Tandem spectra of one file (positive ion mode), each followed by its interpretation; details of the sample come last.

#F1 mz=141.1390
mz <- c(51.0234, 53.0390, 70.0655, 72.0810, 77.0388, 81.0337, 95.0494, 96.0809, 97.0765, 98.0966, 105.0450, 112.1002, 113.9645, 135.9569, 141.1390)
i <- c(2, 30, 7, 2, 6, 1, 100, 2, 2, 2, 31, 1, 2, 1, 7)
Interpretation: Likely formula C8H16N2 ([M+H]+, ion C8H17N2+). Much of the strong signal is not assigned to this ion. The spectrum may be mixed. Retention 11.8 min. CE 30.

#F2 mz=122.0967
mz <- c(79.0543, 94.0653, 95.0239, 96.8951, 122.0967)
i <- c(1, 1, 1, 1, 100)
assignment <- c("C6H7+ (C2H5N lost)", "C6H8N+ (C2H4 lost)", NA, NA, "C8H12N+ (precursor)")
Interpretation: Likely formula C8H11N ([M+H]+, ion C8H12N+). (p = 0.78). Retention 11.9 min. CE 30.
Structure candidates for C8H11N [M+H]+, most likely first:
- N-ethylaniline, CCNc1ccccc1 0.28
- 2-Ethylaniline, CCc1ccccc1N 0.07
- 4-ethylaniline, CCc1ccc(N)cc1 0.03
- other 0.62

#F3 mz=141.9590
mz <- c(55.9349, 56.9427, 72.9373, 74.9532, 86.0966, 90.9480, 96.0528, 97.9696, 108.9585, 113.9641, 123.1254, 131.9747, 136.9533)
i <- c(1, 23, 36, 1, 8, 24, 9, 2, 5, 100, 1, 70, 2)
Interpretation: Reads as inorganic or metal-containing ion. (p = 0.80). Retention 11.9 min. CE 30.

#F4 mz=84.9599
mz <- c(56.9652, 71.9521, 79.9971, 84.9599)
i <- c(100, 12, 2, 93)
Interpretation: Reads as inorganic or metal-containing ion. This scan alone may not settle the call. (p = 0.78). Retention 11.9 min. CE 30.

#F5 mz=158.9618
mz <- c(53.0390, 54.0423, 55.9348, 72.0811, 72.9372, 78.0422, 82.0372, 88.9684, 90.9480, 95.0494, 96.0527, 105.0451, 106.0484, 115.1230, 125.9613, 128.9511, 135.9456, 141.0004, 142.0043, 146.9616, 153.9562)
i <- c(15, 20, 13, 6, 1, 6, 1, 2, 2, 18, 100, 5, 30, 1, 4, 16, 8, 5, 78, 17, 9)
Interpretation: No formula scored well. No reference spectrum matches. The spectrum may be mixed. Retention 11.8 min. CE 30.

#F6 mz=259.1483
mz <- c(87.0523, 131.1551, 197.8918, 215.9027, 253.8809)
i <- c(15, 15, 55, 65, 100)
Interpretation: Reads as inorganic or metal-containing ion. This scan alone may not settle the call. (p = 0.78). Retention 11.9 min. CE 30.

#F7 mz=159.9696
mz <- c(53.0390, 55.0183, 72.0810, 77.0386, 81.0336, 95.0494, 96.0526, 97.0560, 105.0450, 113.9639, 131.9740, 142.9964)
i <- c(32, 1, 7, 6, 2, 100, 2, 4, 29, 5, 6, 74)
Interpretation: No formula scored well. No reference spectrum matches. Retention 11.9 min. CE 30.

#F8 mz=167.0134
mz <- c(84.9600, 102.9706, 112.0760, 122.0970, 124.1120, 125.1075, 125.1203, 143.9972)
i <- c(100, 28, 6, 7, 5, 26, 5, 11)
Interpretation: Reads as inorganic or metal-containing ion. (p = 0.80). Retention 11.9 min. CE 30.

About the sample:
Source: Homo sapiens
Instrument: Thermo Q Exactive Plus Orbitrap
Material: jejunum lumen supernatant
Method: HILIC, positive mode
Time: time point 2
Run details: factor: Time point 2
Project: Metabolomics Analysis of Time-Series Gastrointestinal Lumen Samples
